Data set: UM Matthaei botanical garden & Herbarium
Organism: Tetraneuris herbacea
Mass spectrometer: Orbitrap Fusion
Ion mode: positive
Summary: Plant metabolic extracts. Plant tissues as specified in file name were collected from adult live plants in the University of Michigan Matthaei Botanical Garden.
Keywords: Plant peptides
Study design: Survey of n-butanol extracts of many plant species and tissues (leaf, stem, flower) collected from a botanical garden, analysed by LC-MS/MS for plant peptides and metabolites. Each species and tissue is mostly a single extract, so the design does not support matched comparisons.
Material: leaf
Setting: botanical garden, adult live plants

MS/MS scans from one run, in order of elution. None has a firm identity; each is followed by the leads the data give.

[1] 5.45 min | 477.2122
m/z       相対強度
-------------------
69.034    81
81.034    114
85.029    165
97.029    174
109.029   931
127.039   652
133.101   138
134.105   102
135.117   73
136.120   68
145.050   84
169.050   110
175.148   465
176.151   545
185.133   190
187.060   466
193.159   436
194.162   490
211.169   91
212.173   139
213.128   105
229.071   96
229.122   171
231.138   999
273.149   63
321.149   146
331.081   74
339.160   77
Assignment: Likely formula C25H32O9 ([M+H]+, ion C25H33O9+). Class: Prenol lipids. Confidence 0.80.
Peak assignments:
- 69.034 = C4H5O+
- 81.034 = C5H5O+
- 85.029 = C4H5O2+
- 97.029 = C5H5O2+
- 109.029 = C6H5O2+
- 127.039 = C6H7O3+
- 133.101 = C10H13+
- 135.117 = C10H15+
- 145.050 = C6H9O4+
- 169.050 = C8H9O4+
- 175.148 = C13H19+
- 185.133 = C14H17+
- 187.060 = C8H11O5+
- 193.159 = C13H21O+
- 211.169 = C13H23O2+
- 213.128 = C15H17O+
- 229.071 = C10H13O6+
- 229.122 = C15H17O2+
- 231.138 = C15H19O2+
- 273.149 = C17H21O3+
- 331.081 = C17H15O7+
- 339.160 = C21H23O4+

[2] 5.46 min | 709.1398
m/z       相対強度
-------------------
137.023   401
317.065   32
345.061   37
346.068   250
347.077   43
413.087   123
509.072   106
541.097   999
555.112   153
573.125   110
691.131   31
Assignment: Formula candidates: C34H29O17+ 0.83; C32H30NaO17+ 0.15. If right, neutral C34H28O17, [M+H]+. Under C34H29O17+: assigned ions: 573.125 C27H25O14+, 555.112 C27H23O13+, 541.097 C26H21O13+, 509.072 C25H17O12+, 413.087 C21H17O9+, 347.077 C17H15O8+, 137.023 C7H5O3+.

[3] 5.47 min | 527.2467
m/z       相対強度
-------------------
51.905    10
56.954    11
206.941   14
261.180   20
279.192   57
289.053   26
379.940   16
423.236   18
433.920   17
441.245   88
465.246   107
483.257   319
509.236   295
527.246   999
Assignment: Likely formula C24H40O11 ([M+Na]+, ion C24H40NaO11+). Confidence 0.74.
Peak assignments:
- 289.053 = C9H14NaO9+
- 423.236 = C21H36NaO7+
- 441.245 = C21H38NaO8+ loss of C3H2O3
- 465.246 = C23H38NaO8+ loss of CH2O3
- 483.257 = C23H40NaO9+ loss of CO2
- 509.236 = C24H38NaO10+ loss of H2O
- 527.246 = precursor

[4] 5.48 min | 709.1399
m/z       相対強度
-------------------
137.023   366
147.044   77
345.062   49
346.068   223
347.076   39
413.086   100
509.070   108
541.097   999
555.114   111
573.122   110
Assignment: Formula candidates: C34H29O17+ 0.90. If right, neutral C34H28O17, [M+H]+. Under C34H29O17+: main product ions: 573.122 C27H25O14+, 555.114 C27H23O13+, 541.097 C26H21O13+, 509.070 C25H17O12+, 413.086 C21H17O9+, 345.062 C17H13O8+, 147.044 C9H7O2+, 137.023 C7H5O3+.

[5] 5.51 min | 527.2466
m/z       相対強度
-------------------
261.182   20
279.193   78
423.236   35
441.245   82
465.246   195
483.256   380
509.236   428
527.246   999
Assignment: Likely formula C24H40O11 ([M+Na]+, ion C24H40NaO11+). Confidence 0.74.
Peak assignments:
- 261.182 = C15H26NaO2+
- 279.193 = C15H28NaO3+
- 423.236 = C21H36NaO7+
- 441.245 = C21H38NaO8+ loss of C3H2O3
- 465.246 = C23H38NaO8+ loss of CH2O3
- 483.256 = C23H40NaO9+ loss of CO2
- 509.236 = C24H38NaO10+ loss of H2O
- 527.246 = precursor

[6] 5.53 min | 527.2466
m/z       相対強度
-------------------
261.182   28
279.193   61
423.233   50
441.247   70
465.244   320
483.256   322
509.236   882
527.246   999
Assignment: Likely formula C24H40O11 ([M+Na]+, ion C24H40NaO11+). Confidence 0.73.
Peak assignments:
- 279.193 = C15H28NaO3+
- 441.247 = C21H38NaO8+ loss of C3H2O3
- 465.244 = C23H38NaO8+ loss of CH2O3
- 483.256 = C23H40NaO9+ loss of CO2
- 509.236 = C24H38NaO10+ loss of H2O
- 527.246 = precursor

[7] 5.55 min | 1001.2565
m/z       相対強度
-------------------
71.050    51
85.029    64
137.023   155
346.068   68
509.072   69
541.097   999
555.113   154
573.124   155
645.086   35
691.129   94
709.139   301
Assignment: Fragments with one fitting formula: 85.029 C4H5O2+, 71.050 C4H7O+.

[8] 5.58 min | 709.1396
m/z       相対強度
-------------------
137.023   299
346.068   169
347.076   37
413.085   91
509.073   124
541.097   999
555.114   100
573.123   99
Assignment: Formula candidates: C34H29O17+ 0.89. If right, neutral C34H28O17, [M+H]+. Under C34H29O17+: main product ions: 573.123 C27H25O14+, 555.114 C27H23O13+, 541.097 C26H21O13+, 509.073 C25H17O12+, 413.085 C21H17O9+, 137.023 C7H5O3+.

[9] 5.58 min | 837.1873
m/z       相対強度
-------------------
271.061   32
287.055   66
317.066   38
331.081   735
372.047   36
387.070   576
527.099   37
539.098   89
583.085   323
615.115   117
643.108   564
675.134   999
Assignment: Tentative composition C40H37O20+. Confidence 0.64.
Peak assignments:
- 287.055 = C15H11O6+
- 331.081 = C17H15O7+
- 387.070 = C19H15O9+
- 539.098 = C30H19O10+
- 583.085 = C31H19O12+
- 615.115 = C32H23O13+
- 643.108 = C33H23O14+
- 675.134 = C34H27O15+

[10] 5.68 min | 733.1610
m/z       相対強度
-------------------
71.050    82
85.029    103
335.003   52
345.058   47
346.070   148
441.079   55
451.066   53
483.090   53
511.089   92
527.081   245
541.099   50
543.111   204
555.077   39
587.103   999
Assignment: Formula candidates: C31H34NaO19+ 0.24. Losses from the precursor: C6H10O4 to 587.103. Fragments with one fitting formula: 85.029 C4H5O2+, 71.050 C4H7O+.

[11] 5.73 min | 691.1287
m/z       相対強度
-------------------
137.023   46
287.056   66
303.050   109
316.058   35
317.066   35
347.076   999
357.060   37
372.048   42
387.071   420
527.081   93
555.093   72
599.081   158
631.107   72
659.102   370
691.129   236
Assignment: Formula candidates: C34H27O16+ 0.78. If right, neutral C34H26O16, [M+H]+. Under C34H27O16+: main product ions: 659.102 C33H23O15+, 631.107 C32H23O14+, 599.081 C31H19O13+, 555.093 C30H19O11+, 527.081 C25H19O13+, 387.071 C19H15O9+, 347.076 C17H15O8+, 303.050 C15H11O7+, 287.056 C15H11O6+, 137.023 C7H5O3+. Losses from the precursor: CH4O to 659.102.

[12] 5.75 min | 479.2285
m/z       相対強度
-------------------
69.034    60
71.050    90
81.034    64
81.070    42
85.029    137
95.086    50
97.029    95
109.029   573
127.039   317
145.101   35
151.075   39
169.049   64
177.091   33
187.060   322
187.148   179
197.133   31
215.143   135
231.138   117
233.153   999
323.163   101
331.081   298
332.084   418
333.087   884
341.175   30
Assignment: Likely formula C25H34O9 ([M+H]+, ion C25H35O9+). Class: Prenol lipids. Confidence 0.78.
Peak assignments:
- 69.034 = C4H5O+
- 71.050 = C4H7O+
- 81.034 = C5H5O+
- 81.070 = C6H9+
- 85.029 = C4H5O2+
- 95.086 = C7H11+
- 97.029 = C5H5O2+
- 109.029 = C6H5O2+
- 127.039 = C6H7O3+
- 169.049 = C8H9O4+
- 187.060 = C8H11O5+
- 187.148 = C14H19+
- 215.143 = C15H19O+
- 231.138 = C15H19O2+
- 233.153 = C15H21O2+

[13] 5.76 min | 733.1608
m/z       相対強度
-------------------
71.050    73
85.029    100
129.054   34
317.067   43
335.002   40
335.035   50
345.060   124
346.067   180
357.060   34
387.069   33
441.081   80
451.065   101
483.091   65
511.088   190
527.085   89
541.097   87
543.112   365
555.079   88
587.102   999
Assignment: Formula candidates: C33H33O19+ 0.89. If right, neutral C33H32O19, [M+H]+. Under C33H33O19+: assigned ions: 587.102 C27H23O15+, 555.079 C26H19O14+, 543.112 C26H23O13+, 541.097 C26H21O13+, 527.085 C25H19O13+, 511.088 C25H19O12+, 483.091 C24H19O11+, 451.065 C23H15O10+, 441.081 C22H17O10+, 345.060 C17H13O8+, 317.067 C16H13O7+, 85.029 C4H5O2+, 71.050 C4H7O+. Losses from the precursor: C6H10O4 to 587.102.

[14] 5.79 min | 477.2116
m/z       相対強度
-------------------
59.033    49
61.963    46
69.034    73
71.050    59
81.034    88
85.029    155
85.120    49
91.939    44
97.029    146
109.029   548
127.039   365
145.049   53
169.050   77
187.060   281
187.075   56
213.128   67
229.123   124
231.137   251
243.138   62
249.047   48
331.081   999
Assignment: Tentative composition C25H33O9+. Confidence 0.51.
Peak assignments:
- 69.034 = C4H5O+
- 71.050 = C4H7O+
- 81.034 = C5H5O+
- 85.029 = C4H5O2+
- 97.029 = C5H5O2+
- 109.029 = C6H5O2+
- 127.039 = C6H7O3+
- 145.049 = C6H9O4+
- 169.050 = C8H9O4+
- 187.060 = C8H11O5+
- 213.128 = C15H17O+
- 229.123 = C15H17O2+
- 231.137 = C15H19O2+
- 243.138 = C16H19O2+
- 331.081 = C17H15O7+

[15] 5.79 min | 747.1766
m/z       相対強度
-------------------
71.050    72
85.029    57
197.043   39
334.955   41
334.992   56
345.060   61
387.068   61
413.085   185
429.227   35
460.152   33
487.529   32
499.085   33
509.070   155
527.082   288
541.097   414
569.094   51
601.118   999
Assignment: Likely formula C34H34O19 ([M+H]+, ion C34H35O19+). Confidence 0.80.
Peak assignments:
- 71.050 = C4H7O+
- 85.029 = C4H5O2+
- 345.060 = C17H13O8+
- 413.085 = C21H17O9+
- 509.070 = C25H17O12+
- 527.082 = C25H19O13+
- 541.097 = C26H21O13+
- 569.094 = C27H21O14+
- 601.118 = C28H25O15+

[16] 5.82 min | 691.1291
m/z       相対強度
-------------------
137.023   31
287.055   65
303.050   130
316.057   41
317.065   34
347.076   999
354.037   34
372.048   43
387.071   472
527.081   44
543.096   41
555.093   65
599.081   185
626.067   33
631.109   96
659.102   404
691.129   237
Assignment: Formula candidates: C34H27O16+ 0.78. If right, neutral C34H26O16, [M+H]+. Under C34H27O16+: peaks explained: 659.102 C33H23O15+, 631.109 C32H23O14+, 599.081 C31H19O13+, 555.093 C30H19O11+, 527.081 C25H19O13+, 387.071 C19H15O9+, 347.076 C17H15O8+, 303.050 C15H11O7+, 287.055 C15H11O6+. Losses from the precursor: CH4O to 659.102.

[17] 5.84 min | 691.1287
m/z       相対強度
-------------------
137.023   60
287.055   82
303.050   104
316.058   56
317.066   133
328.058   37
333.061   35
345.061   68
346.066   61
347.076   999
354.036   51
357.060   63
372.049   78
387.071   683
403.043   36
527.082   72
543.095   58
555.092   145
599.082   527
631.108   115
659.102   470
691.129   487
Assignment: Formula candidates: C34H27O16+ 0.79. If right, neutral C34H26O16, [M+H]+. Under C34H27O16+: fragment formulas: 659.102 C33H23O15+, 631.108 C32H23O14+, 599.082 C31H19O13+, 555.092 C30H19O11+, 543.095 C29H19O11+, 527.082 C25H19O13+, 387.071 C19H15O9+, 357.060 C18H13O8+, 347.076 C17H15O8+, 345.061 C17H13O8+, 317.066 C16H13O7+, 303.050 C15H11O7+, 287.055 C15H11O6+, 137.023 C7H5O3+. Losses from the precursor: CH4O to 659.102, C2H4O2 to 631.108.

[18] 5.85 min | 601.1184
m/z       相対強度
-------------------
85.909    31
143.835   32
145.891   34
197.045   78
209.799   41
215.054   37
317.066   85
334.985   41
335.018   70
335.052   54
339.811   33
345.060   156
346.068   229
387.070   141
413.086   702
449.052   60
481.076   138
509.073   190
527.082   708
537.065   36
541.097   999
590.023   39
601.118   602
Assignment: Likely formula C26H26O15 ([M+Na]+, ion C26H26NaO15+). A better scan would help confirm this. Confidence 0.85.
Peak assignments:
- 197.045 = C9H9O5+
- 317.066 = C16H13O7+
- 334.985 = C8H8NaO13+
- 335.052 = C17H12NaO6+
- 345.060 = C17H13O8+
- 509.073 = C25H17O12+ loss of CH9NaO3
- 601.118 = precursor

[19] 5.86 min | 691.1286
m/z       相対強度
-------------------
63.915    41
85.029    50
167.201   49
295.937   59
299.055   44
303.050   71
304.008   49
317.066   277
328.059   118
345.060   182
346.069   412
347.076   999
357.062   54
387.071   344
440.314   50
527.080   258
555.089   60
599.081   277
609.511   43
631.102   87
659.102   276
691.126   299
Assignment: Losses from the precursor: CH4O to 659.102. Fragments with one fitting formula: 85.029 C4H5O2+.
